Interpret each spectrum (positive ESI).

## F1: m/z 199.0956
strong (>30%): 95.0492 [C6H7O+] 140.0467 [C7H8O3+•]
medium (5-30%): 69.0702 [C5H9+] 74.0966 79.0544 [C6H7+] 88.9685 93.0700 [C7H9+] 97.0651 [C6H9O+] 99.0441 [C5H7O2+] 99.0805 [C6H11O+] 107.0492 [C7H7O+ loss of C3H8O3] 107.0856 [C8H11+ loss of C2H4O4] 109.0648 [C7H9O+ loss of C3H6O3] 111.0805 [C7H11O+ loss of C3H4O3] 123.0441 [C7H7O2+ loss of C3H8O2] 127.0752 [C7H11O2+ loss of C3H4O2] 128.9507 135.0805 [C9H11O+ loss of CH2O2 + H2O] 135.9454 139.0753 [C8H11O2+ loss of C2H4O2] 141.0497 146.9612 153.0910 [C9H13O2+ loss of CH2O2] 155.0702 [C8H11O3+ loss of C2H4O] 158.9613 163.0755 [C10H11O2+ loss of 2 H2O] 170.0810 176.9827 181.0495 181.0858 [C10H13O3+ loss of H2O] 199.0944 [precursor]
weak (<5%): 71.0494 [C4H7O+] 94.0652 136.0750 154.0849 174.9846
Assignment: Likely formula C10H14O4 ([M+H]+, ion C10H15O4+). A better scan would help confirm this. Confidence 0.88. Observed at 67 s.

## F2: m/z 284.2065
strong (>30%): 89.0598 [C4H9O2+] 133.0858 [C6H13O3+] 239.1488 [C10H23O6+ loss of C2H7N]
medium (5-30%): 99.0440 [C5H7O2+] 169.0499 170.0582 177.1122 197.0477 215.0592 240.1524 243.0531 267.1562
weak (<5%): 103.0388 [C4H7O3+] 151.0962 [C6H15O4+] 233.0693 261.0644
Assignment: Likely formula C12H26O6 ([M+NH4]+, ion C12H30NO6+). Confidence 0.85. Observed at 76 s.
Chance of each structure for C12H26O6 [M+NH4]+: 30% 3,6,9,12,15-Pentaoxaheptadecan-1-ol, CCOCCOCCOCCOCCOCCO | 70% not listed

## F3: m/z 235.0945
strong (>30%): 155.1068 [C9H15O2+ loss of C2HNaO2] 181.0861 [C10H13O3+ loss of CH3NaO] 195.0627 [C8H12NaO4+ loss of C3H4] 235.0942 [precursor]
medium (5-30%): 57.0703 [C4H9+] 81.0699 [C6H9+] 84.9600 95.0491 [C6H7O+] 97.0649 [C6H9O+] 99.0442 [C5H7O2+] 101.0599 [C5H9O2+] 111.0805 [C7H11O+] 122.0600 124.0757 135.0804 [C9H11O+] 137.0598 [C8H9O2+ loss of C3H7NaO2] 139.0756 [C8H11O2+ loss of C3H5NaO2] 141.0909 [C8H13O2+ loss of C3H3NaO2] 153.0912 [C9H13O2+ loss of C2H3NaO2] 155.0701 [C8H11O3+ loss of C3H5NaO] 163.0753 [C10H11O2+ loss of CH5NaO2] 179.1069 199.0968 [C10H15O4+ loss of CHNa] 201.0757 213.0430 213.0614 217.1065 229.0390
weak (<5%): 57.0341 [C3H5O+] 93.0699 [C7H9+] 95.0855 [C7H11+] 107.0856 [C8H11+] 109.0650 [C7H9O+] 109.1014 [C8H13+] 157.0866 [C8H13O3+ loss of C3H3NaO] 183.0649 [C9H11O4+ loss of C2H5Na]
Assignment: Likely formula C11H16O4 ([M+Na]+, ion C11H16NaO4+). A better scan would help confirm this. Confidence 0.79. Observed at 85 s.

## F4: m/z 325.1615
strong (>30%): 325.1618 [precursor]
weak (<5%): 65.0029 [C4HO+] 85.0646 [C5H9O+] 87.0440 [C4H7O2+] 111.0801 [C7H11O+] 111.0941 137.0578 [C6H10NaO2+] 141.0914 [C8H13O2+] 158.1299 181.0834 [C8H14NaO3+] 307.1506 [C15H24NaO5+ loss of H2O]
Assignment: Best ion formula, uncertain: C15H26NaO6+. A better scan would help confirm this. Confidence 0.73. Observed at 78 s.

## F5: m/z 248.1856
strong (>30%): 85.0649 [C5H9O+] 167.1066 [C10H15O2+ loss of C2H11NO2] 185.1173 [C10H17O3+ loss of C2H9NO]
medium (5-30%): 57.0340 [C3H5O+] 81.0700 [C6H9+] 84.9599 90.9767 93.0698 [C7H9+] 95.0493 [C6H7O+] 95.0856 [C7H11+] 99.0440 [C5H7O2+] 107.0856 [C8H11+] 109.0649 [C7H9O+] 111.0803 [C7H11O+] 113.0595 [C6H9O2+] 117.0545 [C5H9O3+] 121.1012 [C9H13+] 123.0801 [C8H11O+] 124.0866 125.0596 [C7H9O2+] 125.0962 [C8H13O+] 129.0545 [C6H9O3+] 131.0854 [C10H11+] 137.0595 139.1115 [C9H15O+] 141.0543 149.0957 [C10H13O+ loss of C2H13NO3] 153.0909 [C9H13O2+ loss of C3H13NO2] 155.0703 161.0962 168.1102 181.0836 195.0649 195.1012 213.0766 213.1122
Assignment: Likely formula C12H22O4 ([M+NH4]+, ion C12H26NO4+). Confidence 0.81. Observed at 80 s.

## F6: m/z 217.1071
strong (>30%): 85.0285 [C4H5O2+] 95.0491 [C6H7O+] 111.0439 [C6H7O2+] 111.0806 [C7H11O+] 115.0391 [C5H7O3+] 123.0807 [C8H11O+ loss of C2H6O4] 153.0910 [C9H13O2+ loss of CH2O2 + H2O] 155.0703 [C8H11O3+ loss of C2H6O2] 165.0913 172.1332 173.0808 [C8H13O4+ loss of C2H4O] 181.0866 [C10H13O3+ loss of 2 H2O] 183.0656 [C9H11O4+ loss of CH6O] 183.1012 194.9438 199.0961 [C10H15O4+ loss of H2O] 217.1055 [precursor]
medium (5-30%): 71.0494 [C4H7O+] 81.0699 [C6H9+] 84.9598 86.0602 93.0699 [C7H9+] 95.0856 [C7H11+] 97.0286 [C5H5O2+] 97.0649 [C6H9O+] 99.0443 [C5H7O2+] 105.0334 [C7H5O+] 107.0855 [C8H11+] 119.0854 [C9H11+ loss of CH6O5] 125.0595 [C7H9O2+ loss of C3H8O3] 125.0960 [C8H13O+ loss of C2H4O4] 135.0806 [C9H11O+ loss of CH6O4] 139.0753 [C8H11O2+ loss of C2H6O3] 163.0750 [C10H11O2+ loss of 3 H2O] 186.0546 201.0759 [C9H13O5+ loss of CH4]
Assignment: Best ion formula, uncertain: C10H17O5+. Confidence 0.83. Observed at 74 s.

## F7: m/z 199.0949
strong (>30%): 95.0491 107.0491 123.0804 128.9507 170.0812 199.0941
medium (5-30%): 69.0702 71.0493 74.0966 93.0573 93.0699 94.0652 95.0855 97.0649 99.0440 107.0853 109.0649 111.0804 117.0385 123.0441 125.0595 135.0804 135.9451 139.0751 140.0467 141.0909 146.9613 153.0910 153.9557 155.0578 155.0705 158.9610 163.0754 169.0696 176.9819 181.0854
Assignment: Mass differences fit H2O to 181.0854, C2H4O2 to 139.0751. By mass alone: 107.0853 C8H11+, 95.0855 C7H11+, 94.0652 C6H8N+, 93.0699 C7H9+, 69.0702 C5H9+. Observed at 77 s.

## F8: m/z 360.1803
strong (>30%): 105.0335 [C7H5O+] 163.0755 [C10H11O2+]
medium (5-30%): 149.0596 [C9H9O2+] 164.0788 181.0493 [C9H9O4+]
weak (<5%): 128.9644 280.9525
Assignment: Tentatively Di(propylene glycol) dibenzoate, CC(COCC(C)OC(=O)c1ccccc1)OC(=O)c1ccccc1 (C20H22O5, [M+NH4]+). Confidence 0.61. Observed at 79 s.
Chance of each structure for C20H22O5 [M+NH4]+: 61% Di(propylene glycol) dibenzoate, CC(COCC(C)OC(=O)c1ccccc1)OC(=O)c1ccccc1 | 14% 2-(2-benzoyloxypropoxy)propyl benzoate, CC(COC(=O)c1ccccc1)OCC(C)OC(=O)c1ccccc1 | 6% 2-(1-benzoyloxypropan-2-yloxy)propyl benzoate, CC(COC(=O)c1ccccc1)OC(C)COC(=O)c1ccccc1 | 4% 3-(3-benzoyloxypropoxy)propyl benzoate, O=C(OCCCOCCCOC(=O)c1ccccc1)c1ccccc1 | 15% not listed

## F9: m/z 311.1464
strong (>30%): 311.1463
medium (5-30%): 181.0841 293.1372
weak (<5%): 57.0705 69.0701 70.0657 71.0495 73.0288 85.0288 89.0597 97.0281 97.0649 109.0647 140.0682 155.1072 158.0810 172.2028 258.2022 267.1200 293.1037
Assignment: Mass differences fit H2O to 293.1372. By mass alone: 155.1072 C9H15O2+, 89.0597 C4H9O2+, 85.0288 C4H5O2+, 73.0288 C3H5O2+, 71.0495 C4H7O+, 70.0657 C4H8N+, 69.0701 C5H9+, 57.0705 C4H9+. Commonly read as 89.0597 (polyethylene glycol unit), 70.0657 (proline immonium), though other structures fit. Observed at 82 s.

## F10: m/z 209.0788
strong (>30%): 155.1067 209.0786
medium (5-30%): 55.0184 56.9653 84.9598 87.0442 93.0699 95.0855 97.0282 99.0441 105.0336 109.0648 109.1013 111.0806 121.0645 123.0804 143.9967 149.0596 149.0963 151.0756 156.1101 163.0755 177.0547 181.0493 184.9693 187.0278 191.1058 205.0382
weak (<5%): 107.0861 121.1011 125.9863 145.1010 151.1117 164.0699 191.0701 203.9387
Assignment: Composition C9H14NaO4+; not identified further. This ion alone may not settle the call. Observed at 68 s.

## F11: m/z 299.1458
strong (>30%): 299.1456 [precursor]
medium (5-30%): 87.0442 [C4H7O2+] 131.0702 [C6H11O3+] 219.1228 [C10H19O5+ loss of C3H5NaO] 253.1279 281.1338
weak (<5%): 89.0598 [C4H9O2+] 99.0440 103.0388 [C4H7O3+] 123.0803 133.0854 [C6H13O3+] 140.0676 171.9817 175.9764 185.9977 204.0075 207.1227 [C9H19O5+ loss of C4H5NaO] 237.1333 [C10H21O6+ loss of C3H3Na] 282.1379
Assignment: Likely formula C13H24O6 ([M+Na]+, ion C13H24NaO6+). A better scan would help confirm this. Confidence 0.76. Observed at 77 s.

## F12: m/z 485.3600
strong (>30%): 102.0914 [C5H12NO+] 184.1693 [C11H22NO+] 485.3583 [precursor]
medium (5-30%): 72.9855 111.9252 115.1483 [C8H19+] 140.0678 225.1095 [C7H17N2O6+]
weak (<5%): 65.0237 [CH5O3+]
Assignment: Best ion formula, uncertain: C26H49N2O6+. Confidence 0.87. Observed at 73 s.

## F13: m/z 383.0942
strong (>30%): 185.0421 [C6H10NaO5+] 214.0812 221.0423 [C9H10NaO5+] 225.1102 229.0387 247.0492 383.0941 [precursor]
medium (5-30%): 78.9015 111.0418 [C4H8NaO2+] 127.0370 [C4H8NaO3+] 140.0680 143.0473 [C8H8NaO+] 157.0498 [C7H9O4+] 167.0706 [C9H11O3+] 173.0774 [C6H14NaO4+] 181.0501 [C9H9O4+] 196.9877 211.0281 214.0330 293.6840 306.7822
Assignment: Best ion formula, uncertain: C15H20NaO10+. Confidence 0.70. Observed at 85 s.
Chance of each structure for C15H20O10 [M+Na]+: 5% COc1cc(OC)c(OC2OC(CO)C(O)C(O)C2O)c(C(=O)O)c1 | 3% Glucosyringic acid, COc1cc(C(=O)O)cc(OC)c1OC1OC(CO)C(O)C(O)C1O | 3% Benzoic acid + 1O, 2MeO, O-Hex, COc1cc(C(=O)OC2OC(CO)C(O)C(O)C2O)cc(OC)c1O | 89% not listed

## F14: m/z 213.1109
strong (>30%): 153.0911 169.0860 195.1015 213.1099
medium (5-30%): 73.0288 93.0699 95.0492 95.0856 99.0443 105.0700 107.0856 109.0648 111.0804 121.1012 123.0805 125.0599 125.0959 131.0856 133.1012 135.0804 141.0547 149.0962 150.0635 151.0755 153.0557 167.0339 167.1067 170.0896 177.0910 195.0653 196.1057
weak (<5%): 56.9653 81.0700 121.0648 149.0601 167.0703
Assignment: Candidate ion formulas, none certain: C11H17O4+, score 0.84. If C11H17O4+: fragments: 195.1015 C11H15O3+, 177.0910 C11H13O2+, 169.0860 C9H13O3+, 167.1067 C10H15O2+, 167.0703 C9H11O3+, 153.0911 C9H13O2+, 153.0557 C8H9O3+, 151.0755 C9H11O2+, 149.0962 C10H13O+, 149.0601 C9H9O2+, 141.0547 C7H9O3+, 135.0804 C9H11O+, 133.1012 C10H13+, 131.0856 C10H11+, 125.0959 C8H13O+, 125.0599 C7H9O2+, 123.0805 C8H11O+, 121.1012 C9H13+, 121.0648 C8H9O+, 111.0804 C7H11O+, 109.0648 C7H9O+, 107.0856 C8H11+, 105.0700 C8H9+, 99.0443 C5H7O2+, 95.0856 C7H11+, 95.0492 C6H7O+, 93.0699 C7H9+, 81.0700 C6H9+, 73.0288 C3H5O2+. Mass differences fit H2O to 195.1015, 2 H2O to 177.0910, C2H4O2 to 153.0911, CH2O2 + H2O to 149.0962. Observed at 87 s.

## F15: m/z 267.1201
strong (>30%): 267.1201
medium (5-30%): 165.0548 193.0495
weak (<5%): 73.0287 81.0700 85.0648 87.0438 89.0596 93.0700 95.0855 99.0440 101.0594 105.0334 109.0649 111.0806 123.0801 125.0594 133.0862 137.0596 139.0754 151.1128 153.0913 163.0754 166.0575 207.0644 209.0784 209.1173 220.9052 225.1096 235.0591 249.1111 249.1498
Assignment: Best ion formula, uncertain: C12H20NaO5+. A better scan would help confirm this. Observed at 75 s.

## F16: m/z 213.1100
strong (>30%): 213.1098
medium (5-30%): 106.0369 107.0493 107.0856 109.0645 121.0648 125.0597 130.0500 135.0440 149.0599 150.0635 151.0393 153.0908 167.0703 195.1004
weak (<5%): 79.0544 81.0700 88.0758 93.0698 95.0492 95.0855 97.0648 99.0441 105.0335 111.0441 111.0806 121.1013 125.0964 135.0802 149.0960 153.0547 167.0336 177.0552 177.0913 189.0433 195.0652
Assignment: Best ion formula, uncertain: C9H18NaO4+. This spectrum alone may not be enough to confirm it. Observed at 76 s.

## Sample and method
Organism or sample type: Homo sapiens
Acquired on: Q Exactive
This injection: method: C18 reverse phase, positive ESI, Q Exactive; material: arm skin swab; time: day 1; extract: ethanol-water (9:1)
